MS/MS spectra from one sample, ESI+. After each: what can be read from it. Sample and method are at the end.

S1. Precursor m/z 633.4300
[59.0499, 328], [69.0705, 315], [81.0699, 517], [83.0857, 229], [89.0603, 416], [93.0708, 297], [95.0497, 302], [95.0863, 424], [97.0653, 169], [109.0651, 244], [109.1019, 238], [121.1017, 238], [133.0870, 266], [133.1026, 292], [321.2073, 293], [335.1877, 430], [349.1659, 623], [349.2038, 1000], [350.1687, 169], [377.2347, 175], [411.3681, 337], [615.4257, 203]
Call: Likely formula C35H62O8 ([M+Na]+, ion C35H62NaO8+). Another ion of the same compound would help confirm this. Elutes at 363 s.
Peak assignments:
59.0499 C3H7O+
69.0705 C5H9+
81.0699 C6H9+
83.0857 C6H11+
93.0708 C7H9+
95.0497 C6H7O+
95.0863 C7H11+
97.0653 C6H9O+
109.0651 C7H9O+
109.1019 C8H13+
321.2073 C19H29O4+
335.1877 C19H27O5+
377.2347 C22H33O5+
615.4257 C35H60NaO7+ (loss of H2O)

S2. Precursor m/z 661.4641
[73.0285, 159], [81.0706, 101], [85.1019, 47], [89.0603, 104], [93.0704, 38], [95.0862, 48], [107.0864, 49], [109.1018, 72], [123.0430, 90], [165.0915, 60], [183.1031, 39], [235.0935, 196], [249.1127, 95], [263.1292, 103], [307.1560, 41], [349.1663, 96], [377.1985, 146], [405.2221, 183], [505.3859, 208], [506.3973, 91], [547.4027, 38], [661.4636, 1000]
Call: Ion formula probably C34H70KO9+. Another ion of the same compound would help confirm this. Elutes at 363 s.

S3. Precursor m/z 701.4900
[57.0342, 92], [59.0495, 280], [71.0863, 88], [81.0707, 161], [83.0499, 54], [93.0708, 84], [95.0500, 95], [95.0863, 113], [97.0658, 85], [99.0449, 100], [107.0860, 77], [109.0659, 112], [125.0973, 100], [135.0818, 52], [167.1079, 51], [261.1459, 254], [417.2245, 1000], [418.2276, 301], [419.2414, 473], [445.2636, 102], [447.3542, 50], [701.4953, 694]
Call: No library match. Formula: undetermined. Fragments with one fitting formula: 167.1079 C10H15O2+, 109.0659 C7H9O+, 107.0860 C8H11+, 99.0449 C5H7O2+, 97.0658 C6H9O+, 95.0863 C7H11+, 95.0500 C6H7O+, 93.0708 C7H9+, 83.0499 C5H7O+, 81.0707 C6H9+, 71.0863 C5H11+, 59.0495 C3H7O+, 57.0342 C3H5O+. Elutes at 367 s.

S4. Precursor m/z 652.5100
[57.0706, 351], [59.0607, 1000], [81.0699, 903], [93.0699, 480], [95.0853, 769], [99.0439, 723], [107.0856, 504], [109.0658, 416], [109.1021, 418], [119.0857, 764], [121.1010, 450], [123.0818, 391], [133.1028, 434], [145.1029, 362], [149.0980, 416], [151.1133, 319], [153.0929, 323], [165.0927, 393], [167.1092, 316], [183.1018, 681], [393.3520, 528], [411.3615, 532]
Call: Ion formula probably C38H70NO7+. This scan alone may not settle the call. Elutes at 367 s.
Peak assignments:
57.0706 C4H9+
81.0699 C6H9+
93.0699 C7H9+
95.0853 C7H11+
99.0439 C5H7O2+
107.0856 C8H11+
109.0658 C7H9O+
109.1021 C8H13+
119.0857 C9H11+
183.1018 C10H15O3+

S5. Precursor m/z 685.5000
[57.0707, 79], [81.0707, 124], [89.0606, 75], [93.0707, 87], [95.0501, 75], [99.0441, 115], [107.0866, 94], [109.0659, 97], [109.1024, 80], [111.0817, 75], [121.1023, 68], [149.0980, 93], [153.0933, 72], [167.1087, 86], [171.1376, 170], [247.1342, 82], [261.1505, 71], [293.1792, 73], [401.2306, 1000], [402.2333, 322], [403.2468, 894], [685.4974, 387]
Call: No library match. Formula: undetermined. Fragments with one fitting formula: 111.0817 C7H11O+, 109.1024 C8H13+, 109.0659 C7H9O+, 107.0866 C8H11+, 95.0501 C6H7O+, 93.0707 C7H9+, 89.0606 C4H9O2+, 81.0707 C6H9+, 57.0707 C4H9+. Elutes at 373 s.

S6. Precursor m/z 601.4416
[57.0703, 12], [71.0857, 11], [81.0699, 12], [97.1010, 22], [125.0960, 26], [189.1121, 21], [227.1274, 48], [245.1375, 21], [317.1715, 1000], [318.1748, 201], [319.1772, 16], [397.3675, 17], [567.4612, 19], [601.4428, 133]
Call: Likely formula C35H62O6 ([M+Na]+, ion C35H62NaO6+). Another ion of the same compound would help confirm this. Elutes at 376 s.
Peak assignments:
227.1274 C12H19O4+
317.1715 C17H26NaO4+
601.4428 C35H62NaO6+ (precursor)

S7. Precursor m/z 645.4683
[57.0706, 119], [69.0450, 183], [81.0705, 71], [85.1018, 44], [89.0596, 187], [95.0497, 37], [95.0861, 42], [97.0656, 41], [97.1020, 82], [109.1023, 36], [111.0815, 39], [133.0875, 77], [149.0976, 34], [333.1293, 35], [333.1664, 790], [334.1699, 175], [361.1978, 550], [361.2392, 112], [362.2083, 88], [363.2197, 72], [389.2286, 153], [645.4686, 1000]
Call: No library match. Formula: undetermined. Fragments with one fitting formula: 97.1020 C7H13+, 97.0656 C6H9O+, 95.0861 C7H11+, 89.0596 C4H9O2+, 85.1018 C6H13+, 81.0705 C6H9+, 69.0450 C3H5N2+, 57.0706 C4H9+. Commonly read as 89.0596 (polyethylene glycol unit), though other structures fit. Elutes at 377 s.

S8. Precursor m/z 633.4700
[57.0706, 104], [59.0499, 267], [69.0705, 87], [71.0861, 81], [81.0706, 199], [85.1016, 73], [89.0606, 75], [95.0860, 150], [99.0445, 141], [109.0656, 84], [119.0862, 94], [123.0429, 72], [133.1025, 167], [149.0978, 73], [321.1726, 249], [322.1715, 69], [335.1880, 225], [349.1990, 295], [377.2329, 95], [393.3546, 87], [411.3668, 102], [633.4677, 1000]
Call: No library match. Formula: undetermined. Fragments with one fitting formula: 119.0862 C9H11+, 109.0656 C7H9O+, 95.0860 C7H11+, 89.0606 C4H9O2+, 85.1016 C6H13+, 81.0706 C6H9+, 71.0861 C5H11+, 69.0705 C5H9+, 59.0499 C3H7O+, 57.0706 C4H9+. Commonly read as 89.0606 (polyethylene glycol unit), though other structures fit. Elutes at 377 s.

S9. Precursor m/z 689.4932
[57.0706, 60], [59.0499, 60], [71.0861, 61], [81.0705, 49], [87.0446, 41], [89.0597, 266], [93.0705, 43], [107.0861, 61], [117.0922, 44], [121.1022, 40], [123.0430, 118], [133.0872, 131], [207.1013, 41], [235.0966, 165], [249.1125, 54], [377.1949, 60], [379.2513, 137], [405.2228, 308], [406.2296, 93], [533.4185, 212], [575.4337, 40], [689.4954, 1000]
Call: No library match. Formula: undetermined. Fragments with one fitting formula: 117.0922 C6H13O2+, 107.0861 C8H11+, 93.0705 C7H9+, 89.0597 C4H9O2+, 87.0446 C4H7O2+, 81.0705 C6H9+, 71.0861 C5H11+, 59.0499 C3H7O+, 57.0706 C4H9+. Commonly read as 89.0597 (polyethylene glycol unit), though other structures fit. Elutes at 378 s.

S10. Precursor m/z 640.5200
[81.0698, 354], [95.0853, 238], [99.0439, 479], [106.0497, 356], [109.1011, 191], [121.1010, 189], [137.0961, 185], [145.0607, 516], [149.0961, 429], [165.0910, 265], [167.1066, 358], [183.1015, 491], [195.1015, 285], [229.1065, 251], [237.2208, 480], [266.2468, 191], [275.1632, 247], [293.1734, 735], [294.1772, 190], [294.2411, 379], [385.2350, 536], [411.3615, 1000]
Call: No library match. Formula: undetermined. Fragments with one fitting formula: 109.1011 C8H13+, 106.0497 C3H8NO3+, 95.0853 C7H11+, 81.0698 C6H9+. Elutes at 380 s.

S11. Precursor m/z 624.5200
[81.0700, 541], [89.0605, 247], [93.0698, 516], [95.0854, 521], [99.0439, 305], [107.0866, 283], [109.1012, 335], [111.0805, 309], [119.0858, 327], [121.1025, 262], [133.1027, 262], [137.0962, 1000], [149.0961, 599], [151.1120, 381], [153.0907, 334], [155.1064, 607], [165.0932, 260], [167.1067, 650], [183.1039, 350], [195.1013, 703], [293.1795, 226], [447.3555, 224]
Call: Ion formula probably C37H70NO6+. Elutes at 381 s.
Peak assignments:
81.0700 C6H9+
93.0698 C7H9+
95.0854 C7H11+
99.0439 C5H7O2+
107.0866 C8H11+
109.1012 C8H13+
111.0805 C7H11O+
119.0858 C9H11+
137.0962 C9H13O+
151.1120 C10H15O+
153.0907 C9H13O2+
155.1064 C9H15O2+
167.1067 C10H15O2+
195.1013 C11H15O3+

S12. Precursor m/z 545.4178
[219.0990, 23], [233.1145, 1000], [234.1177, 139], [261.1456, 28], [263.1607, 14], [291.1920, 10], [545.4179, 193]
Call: Ion formula probably C32H58NaO5+. This scan alone may not settle the call. Elutes at 381 s.
Peak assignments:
233.1145 C12H18NaO3+
545.4179 C32H58NaO5+ (precursor)

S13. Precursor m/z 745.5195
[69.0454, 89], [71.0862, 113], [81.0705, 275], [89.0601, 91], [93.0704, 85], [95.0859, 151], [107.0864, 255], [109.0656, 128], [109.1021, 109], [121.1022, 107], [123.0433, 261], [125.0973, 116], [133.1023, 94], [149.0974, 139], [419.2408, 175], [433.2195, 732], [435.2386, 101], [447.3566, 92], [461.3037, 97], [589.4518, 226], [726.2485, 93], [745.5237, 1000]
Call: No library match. Formula: undetermined. Fragments with one fitting formula: 133.1023 C10H13+, 109.1021 C8H13+, 109.0656 C7H9O+, 107.0864 C8H11+, 95.0859 C7H11+, 93.0704 C7H9+, 89.0601 C4H9O2+, 81.0705 C6H9+, 71.0862 C5H11+, 69.0454 C3H5N2+. Elutes at 382 s.

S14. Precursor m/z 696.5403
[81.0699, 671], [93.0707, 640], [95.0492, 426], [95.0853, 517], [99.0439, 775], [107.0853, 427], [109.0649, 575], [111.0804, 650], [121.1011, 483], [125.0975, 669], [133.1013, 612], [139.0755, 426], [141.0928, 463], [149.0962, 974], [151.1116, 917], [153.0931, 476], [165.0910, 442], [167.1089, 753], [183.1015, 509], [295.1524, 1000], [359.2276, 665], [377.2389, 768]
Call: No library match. Formula: undetermined. Fragments with one fitting formula: 133.1013 C10H13+, 107.0853 C8H11+, 95.0853 C7H11+, 93.0707 C7H9+, 81.0699 C6H9+. Elutes at 386 s.

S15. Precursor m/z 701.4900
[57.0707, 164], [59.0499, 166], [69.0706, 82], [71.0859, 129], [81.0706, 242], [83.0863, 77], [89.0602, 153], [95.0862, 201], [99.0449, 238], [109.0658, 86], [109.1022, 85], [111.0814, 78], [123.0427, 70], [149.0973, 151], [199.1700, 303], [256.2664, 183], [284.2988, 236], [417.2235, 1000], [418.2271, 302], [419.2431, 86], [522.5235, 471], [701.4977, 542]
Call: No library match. Formula: undetermined. Fragments with one fitting formula: 111.0814 C7H11O+, 109.1022 C8H13+, 109.0658 C7H9O+, 99.0449 C5H7O2+, 95.0862 C7H11+, 89.0602 C4H9O2+, 83.0863 C6H11+, 81.0706 C6H9+, 71.0859 C5H11+, 69.0706 C5H9+, 59.0499 C3H7O+, 57.0707 C4H9+. Commonly read as 89.0602 (polyethylene glycol unit), though other structures fit. Elutes at 388 s.

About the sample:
Sample origin: Homo sapiens
Mass spectrometer: Q Exactive
Preparation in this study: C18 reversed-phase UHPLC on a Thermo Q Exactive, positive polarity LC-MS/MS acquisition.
Material: feces
Method: C18 RP-UHPLC, positive mode, Q Exactive
Project: ONR HumanStudy
Repository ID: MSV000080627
